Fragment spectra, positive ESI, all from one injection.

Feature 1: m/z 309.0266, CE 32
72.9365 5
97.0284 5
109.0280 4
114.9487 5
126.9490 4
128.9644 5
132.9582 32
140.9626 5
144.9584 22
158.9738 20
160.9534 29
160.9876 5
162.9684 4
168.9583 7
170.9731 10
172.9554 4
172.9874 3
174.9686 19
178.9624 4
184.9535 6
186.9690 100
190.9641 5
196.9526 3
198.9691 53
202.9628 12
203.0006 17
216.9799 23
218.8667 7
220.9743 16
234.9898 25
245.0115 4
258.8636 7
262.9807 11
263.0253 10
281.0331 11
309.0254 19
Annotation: Likely inorganic or metal-containing ion. RT = 2.0 min

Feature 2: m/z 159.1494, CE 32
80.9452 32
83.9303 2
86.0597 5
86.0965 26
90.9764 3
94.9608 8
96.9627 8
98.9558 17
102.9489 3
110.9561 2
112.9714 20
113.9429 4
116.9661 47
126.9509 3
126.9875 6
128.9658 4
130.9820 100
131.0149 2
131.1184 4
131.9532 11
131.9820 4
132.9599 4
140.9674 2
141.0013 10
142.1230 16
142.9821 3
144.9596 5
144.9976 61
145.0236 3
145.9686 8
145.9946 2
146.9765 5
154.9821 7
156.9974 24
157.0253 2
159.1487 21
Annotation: Ion formula probably C8H19N2O+. The spectrum may be mixed. RT = 2.0 min

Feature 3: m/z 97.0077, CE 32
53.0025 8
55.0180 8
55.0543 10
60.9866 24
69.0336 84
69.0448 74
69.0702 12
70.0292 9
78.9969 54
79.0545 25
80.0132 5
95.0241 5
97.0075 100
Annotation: Mass differences fit H2O to 78.9969. The spectrum may be mixed. RT = 2.0 min

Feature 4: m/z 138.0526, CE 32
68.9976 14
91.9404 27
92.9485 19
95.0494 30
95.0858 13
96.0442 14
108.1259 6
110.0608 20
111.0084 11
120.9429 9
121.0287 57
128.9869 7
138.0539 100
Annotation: Low-mass fragments fit 96.0442 C5H6NO+. The spectrum may be mixed. RT = 2.0 min

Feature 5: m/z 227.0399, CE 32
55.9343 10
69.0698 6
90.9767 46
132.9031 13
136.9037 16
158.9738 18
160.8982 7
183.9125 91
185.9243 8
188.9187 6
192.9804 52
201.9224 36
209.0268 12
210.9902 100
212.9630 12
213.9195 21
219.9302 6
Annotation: Likely inorganic or metal-containing ion. The spectrum may be mixed. RT = 2.0 min

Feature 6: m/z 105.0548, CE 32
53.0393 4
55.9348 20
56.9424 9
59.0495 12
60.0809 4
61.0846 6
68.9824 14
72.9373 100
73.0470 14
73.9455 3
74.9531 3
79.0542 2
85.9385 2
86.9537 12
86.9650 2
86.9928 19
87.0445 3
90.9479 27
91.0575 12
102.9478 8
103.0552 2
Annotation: Ion formula probably C4H9O3+. Some main peaks are unassigned, so the spectrum may be mixed. The spectrum may be mixed. RT = 2.0 min

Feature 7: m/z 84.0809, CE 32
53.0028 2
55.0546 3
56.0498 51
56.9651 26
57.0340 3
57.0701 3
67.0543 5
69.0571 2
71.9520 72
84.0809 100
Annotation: The ion is C5H10N+. The spectrum may be mixed. RT = 2.0 min

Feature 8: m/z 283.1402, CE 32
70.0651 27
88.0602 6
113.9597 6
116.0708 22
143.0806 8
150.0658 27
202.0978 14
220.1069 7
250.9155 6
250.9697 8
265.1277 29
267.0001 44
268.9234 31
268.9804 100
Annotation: Low-mass fragments fit 150.0658 C7H8N3O+, 116.0708 C5H10NO2+, 70.0651 C4H8N+. Often a marker: 70.0651 (proline immonium); isomers are possible. The spectrum may be mixed. RT = 2.1 min

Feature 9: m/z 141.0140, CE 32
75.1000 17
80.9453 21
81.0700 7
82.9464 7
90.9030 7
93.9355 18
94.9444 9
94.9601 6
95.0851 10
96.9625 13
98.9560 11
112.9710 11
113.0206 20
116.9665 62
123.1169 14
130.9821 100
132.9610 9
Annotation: Likely inorganic or metal-containing ion. The spectrum may be mixed. RT = 2.1 min

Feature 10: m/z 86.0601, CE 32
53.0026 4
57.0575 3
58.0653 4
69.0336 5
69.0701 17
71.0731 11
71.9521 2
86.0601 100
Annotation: The ion is C4H8NO+. May be an in-source fragment. The spectrum may be mixed. RT = 2.1 min

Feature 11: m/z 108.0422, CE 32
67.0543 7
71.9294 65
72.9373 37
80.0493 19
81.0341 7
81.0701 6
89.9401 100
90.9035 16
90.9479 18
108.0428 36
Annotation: Ion formula probably C4H7NNaO+. This ion alone may not settle the call. Some main peaks are unassigned, so the spectrum may be mixed. The spectrum may be mixed. RT = 2.1 min

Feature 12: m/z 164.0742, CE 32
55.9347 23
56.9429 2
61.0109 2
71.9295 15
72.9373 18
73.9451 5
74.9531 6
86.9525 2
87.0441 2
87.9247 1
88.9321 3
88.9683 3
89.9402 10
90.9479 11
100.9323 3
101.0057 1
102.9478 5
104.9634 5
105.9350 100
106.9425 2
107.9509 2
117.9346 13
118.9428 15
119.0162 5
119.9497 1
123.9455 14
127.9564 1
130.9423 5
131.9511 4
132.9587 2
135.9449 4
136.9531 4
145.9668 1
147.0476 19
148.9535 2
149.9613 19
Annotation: Ion formula probably C6H14NO2S+. Some main peaks are unassigned, so the spectrum may be mixed. The spectrum may be mixed. RT = 2.1 min

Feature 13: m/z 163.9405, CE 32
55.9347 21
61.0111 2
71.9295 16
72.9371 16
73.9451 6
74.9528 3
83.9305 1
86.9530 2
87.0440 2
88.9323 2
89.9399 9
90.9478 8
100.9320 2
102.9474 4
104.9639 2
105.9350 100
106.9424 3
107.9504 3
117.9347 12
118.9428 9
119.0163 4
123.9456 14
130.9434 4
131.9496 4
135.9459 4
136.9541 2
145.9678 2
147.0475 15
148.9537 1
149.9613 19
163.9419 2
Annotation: Likely inorganic or metal-containing ion. The spectrum may be mixed. RT = 2.1 min

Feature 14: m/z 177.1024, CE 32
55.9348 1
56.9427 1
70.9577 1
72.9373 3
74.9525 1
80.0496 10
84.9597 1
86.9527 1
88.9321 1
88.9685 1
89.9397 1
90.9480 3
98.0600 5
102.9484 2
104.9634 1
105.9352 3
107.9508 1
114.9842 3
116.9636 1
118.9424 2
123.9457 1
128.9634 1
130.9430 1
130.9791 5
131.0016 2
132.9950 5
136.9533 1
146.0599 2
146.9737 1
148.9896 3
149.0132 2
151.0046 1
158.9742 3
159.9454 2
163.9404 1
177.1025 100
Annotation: Best structure, with high confidence: cotinine, CN1C(=O)CCC1c1cccnc1 (C10H12N2O, [M+H]+). The spectrum may be mixed. RT = 2.1 min

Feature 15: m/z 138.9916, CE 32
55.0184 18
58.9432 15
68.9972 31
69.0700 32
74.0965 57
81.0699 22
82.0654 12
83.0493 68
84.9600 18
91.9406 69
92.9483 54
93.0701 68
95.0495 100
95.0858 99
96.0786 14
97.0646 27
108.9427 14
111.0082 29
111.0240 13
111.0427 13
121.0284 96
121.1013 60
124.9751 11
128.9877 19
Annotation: Unassigned. The spectrum may be mixed. RT = 2.1 min

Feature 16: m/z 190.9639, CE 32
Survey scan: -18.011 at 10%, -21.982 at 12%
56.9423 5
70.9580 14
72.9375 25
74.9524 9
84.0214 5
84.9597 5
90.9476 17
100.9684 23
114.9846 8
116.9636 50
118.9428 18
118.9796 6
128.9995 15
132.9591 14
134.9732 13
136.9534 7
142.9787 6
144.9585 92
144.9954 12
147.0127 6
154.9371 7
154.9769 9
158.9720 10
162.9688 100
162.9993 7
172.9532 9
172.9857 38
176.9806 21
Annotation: Likely inorganic or metal-containing ion. RT = 2.2 min

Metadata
Organism: Homo sapiens
Instrument: Thermo Q Exactive HF-X Orbitrap
Preparation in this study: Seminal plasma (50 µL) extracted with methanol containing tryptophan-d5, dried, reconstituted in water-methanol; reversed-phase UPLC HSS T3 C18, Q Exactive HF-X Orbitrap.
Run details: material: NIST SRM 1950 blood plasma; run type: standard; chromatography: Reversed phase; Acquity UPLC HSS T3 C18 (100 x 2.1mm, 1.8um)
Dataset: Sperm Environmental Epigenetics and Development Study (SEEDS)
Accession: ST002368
